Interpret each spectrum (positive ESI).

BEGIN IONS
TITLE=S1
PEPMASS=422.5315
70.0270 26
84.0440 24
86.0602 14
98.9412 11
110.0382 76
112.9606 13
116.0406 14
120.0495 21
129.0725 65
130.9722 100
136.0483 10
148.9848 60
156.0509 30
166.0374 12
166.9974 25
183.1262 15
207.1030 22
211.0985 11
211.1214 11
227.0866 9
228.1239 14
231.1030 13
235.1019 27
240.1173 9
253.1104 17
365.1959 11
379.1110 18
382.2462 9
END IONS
Likely inorganic or metal-containing ion. A better scan would help confirm this. Retention 3.7 min.

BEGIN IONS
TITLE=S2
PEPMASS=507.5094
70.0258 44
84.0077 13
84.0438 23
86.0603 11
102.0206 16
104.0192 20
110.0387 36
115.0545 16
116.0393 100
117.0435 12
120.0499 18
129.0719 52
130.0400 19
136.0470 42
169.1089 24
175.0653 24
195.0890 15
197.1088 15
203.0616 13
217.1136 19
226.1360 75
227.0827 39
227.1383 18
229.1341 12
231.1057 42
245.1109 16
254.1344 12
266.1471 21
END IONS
Low-mass fragments fit 130.0400 C7H4N3+, 115.0545 C9H7+, 86.0603 C4H8NO+, 84.0438 C4H6NO+, 84.0077 C3H2NO2+. No formula scored well. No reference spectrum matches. Retention 3.8 min.

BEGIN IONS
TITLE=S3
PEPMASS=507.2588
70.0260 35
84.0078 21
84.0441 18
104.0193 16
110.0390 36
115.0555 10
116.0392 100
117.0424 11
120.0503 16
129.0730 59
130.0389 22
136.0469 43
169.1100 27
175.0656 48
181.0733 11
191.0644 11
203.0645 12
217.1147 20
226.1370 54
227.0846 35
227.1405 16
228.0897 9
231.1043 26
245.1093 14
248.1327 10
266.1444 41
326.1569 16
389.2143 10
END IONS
Low-mass fragments fit 84.0441 C4H6NO+, 84.0078 C3H2NO2+. No formula scored well. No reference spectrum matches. Retention 3.8 min.

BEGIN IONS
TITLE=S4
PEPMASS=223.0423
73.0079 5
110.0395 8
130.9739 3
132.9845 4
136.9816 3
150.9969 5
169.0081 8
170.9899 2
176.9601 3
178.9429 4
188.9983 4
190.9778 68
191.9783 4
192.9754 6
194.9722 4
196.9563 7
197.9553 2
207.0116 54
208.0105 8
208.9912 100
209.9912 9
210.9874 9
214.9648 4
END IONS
Likely inorganic or metal-containing ion. A better scan would help confirm this. Retention 4.0 min.

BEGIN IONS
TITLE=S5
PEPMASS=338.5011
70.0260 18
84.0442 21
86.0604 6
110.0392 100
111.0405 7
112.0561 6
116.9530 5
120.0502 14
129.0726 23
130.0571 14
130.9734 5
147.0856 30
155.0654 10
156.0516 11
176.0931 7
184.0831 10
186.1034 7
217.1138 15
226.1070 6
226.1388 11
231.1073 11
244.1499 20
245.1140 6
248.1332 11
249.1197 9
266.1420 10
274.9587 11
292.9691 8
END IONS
Low-mass fragments fit 86.0604 C4H8NO+, 84.0442 C4H6NO+. No formula scored well. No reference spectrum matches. Retention 4.1 min.

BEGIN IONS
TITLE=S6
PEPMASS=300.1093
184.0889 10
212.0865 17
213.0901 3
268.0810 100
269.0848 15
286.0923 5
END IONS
Tentative formulas, best first: C13H18NO7+ (score 0.25, explains 44%). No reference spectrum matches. Retention 4.1 min.

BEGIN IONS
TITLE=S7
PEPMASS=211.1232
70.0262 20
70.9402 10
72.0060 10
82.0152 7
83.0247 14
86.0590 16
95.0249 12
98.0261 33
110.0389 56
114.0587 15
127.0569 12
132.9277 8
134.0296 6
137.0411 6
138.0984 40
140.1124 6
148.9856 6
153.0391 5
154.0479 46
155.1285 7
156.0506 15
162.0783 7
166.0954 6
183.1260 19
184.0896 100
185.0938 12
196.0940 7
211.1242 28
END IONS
No formula scored well. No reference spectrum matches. Retention 4.2 min.

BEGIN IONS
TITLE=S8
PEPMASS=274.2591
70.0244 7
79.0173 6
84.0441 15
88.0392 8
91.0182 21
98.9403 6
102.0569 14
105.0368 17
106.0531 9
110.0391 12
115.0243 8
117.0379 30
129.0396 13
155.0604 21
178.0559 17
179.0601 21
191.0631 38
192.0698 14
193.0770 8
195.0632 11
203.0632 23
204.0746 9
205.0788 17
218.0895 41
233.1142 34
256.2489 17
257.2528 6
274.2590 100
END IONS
Mass differences fit H2O to 256.2489. No formula scored well. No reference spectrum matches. Retention 4.2 min.

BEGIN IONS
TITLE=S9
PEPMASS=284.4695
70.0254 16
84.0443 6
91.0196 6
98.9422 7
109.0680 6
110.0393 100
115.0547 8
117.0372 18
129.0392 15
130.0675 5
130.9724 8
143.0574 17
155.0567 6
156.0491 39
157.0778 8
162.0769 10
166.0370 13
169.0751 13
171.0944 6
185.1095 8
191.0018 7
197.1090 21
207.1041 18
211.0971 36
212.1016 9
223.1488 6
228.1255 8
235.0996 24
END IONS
Low-mass fragments fit 84.0443 C4H6NO+. No formula scored well. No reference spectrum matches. Retention 4.3 min.

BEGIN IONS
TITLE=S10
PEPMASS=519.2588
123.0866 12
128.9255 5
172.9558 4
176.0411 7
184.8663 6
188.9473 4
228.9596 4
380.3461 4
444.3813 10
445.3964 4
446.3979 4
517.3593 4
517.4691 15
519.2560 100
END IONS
Best ion formula, uncertain: C27H34F3N4O3+. A better scan would help confirm this. Retention 6.4 min.

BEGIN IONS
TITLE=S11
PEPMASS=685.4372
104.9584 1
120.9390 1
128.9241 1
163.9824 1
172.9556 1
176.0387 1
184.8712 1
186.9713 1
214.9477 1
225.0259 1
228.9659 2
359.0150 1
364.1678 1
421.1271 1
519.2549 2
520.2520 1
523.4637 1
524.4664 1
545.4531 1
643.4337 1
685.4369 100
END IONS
Best ion formula, uncertain: C42H63NaO4P+. This ion alone may not settle the call. Retention 6.8 min.

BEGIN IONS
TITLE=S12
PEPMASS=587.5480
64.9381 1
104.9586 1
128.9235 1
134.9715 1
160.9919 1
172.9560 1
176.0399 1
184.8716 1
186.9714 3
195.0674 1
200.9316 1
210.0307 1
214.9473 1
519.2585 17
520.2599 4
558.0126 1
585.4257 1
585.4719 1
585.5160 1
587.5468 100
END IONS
Likely inorganic or metal-containing ion. A better scan would help confirm this. Retention 7.0 min.

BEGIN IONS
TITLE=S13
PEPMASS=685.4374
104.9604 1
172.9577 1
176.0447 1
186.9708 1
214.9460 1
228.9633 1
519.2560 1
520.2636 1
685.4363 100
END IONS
Best ion formula, uncertain: C42H63NaO4P+. This ion alone may not settle the call. Retention 7.2 min.

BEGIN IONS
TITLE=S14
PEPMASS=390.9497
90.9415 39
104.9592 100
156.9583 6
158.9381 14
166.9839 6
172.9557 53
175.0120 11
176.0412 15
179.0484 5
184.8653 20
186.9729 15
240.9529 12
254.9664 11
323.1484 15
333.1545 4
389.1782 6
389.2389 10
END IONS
Likely inorganic or metal-containing ion. Retention 7.5 min.

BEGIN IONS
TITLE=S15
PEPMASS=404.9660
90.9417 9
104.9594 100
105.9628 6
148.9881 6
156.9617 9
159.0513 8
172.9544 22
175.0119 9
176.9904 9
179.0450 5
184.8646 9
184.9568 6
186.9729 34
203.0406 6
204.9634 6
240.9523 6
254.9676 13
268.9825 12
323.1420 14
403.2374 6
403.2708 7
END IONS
Likely inorganic or metal-containing ion. Retention 7.8 min.

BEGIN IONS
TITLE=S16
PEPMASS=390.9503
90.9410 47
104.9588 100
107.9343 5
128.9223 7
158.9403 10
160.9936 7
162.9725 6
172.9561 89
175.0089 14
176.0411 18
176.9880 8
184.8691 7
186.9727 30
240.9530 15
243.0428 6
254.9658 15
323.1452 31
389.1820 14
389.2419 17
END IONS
Likely inorganic or metal-containing ion. Retention 8.2 min.

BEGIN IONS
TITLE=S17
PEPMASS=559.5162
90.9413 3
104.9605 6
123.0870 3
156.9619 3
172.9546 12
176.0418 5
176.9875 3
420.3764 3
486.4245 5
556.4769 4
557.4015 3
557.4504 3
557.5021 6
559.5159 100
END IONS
Likely inorganic or metal-containing ion. A better scan would help confirm this. Retention 8.2 min.

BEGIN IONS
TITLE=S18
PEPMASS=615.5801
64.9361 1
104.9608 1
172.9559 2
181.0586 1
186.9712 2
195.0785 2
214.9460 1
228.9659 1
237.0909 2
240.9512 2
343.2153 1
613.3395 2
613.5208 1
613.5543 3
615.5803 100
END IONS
Likely inorganic or metal-containing ion. Retention 8.8 min.

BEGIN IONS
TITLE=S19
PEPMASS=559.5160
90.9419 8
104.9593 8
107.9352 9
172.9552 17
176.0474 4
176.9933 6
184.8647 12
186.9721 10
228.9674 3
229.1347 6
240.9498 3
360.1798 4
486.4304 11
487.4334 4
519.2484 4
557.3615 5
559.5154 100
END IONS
Likely inorganic or metal-containing ion. Retention 9.2 min.

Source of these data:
MS platform: impact HD
Run type: pooled QC
Project: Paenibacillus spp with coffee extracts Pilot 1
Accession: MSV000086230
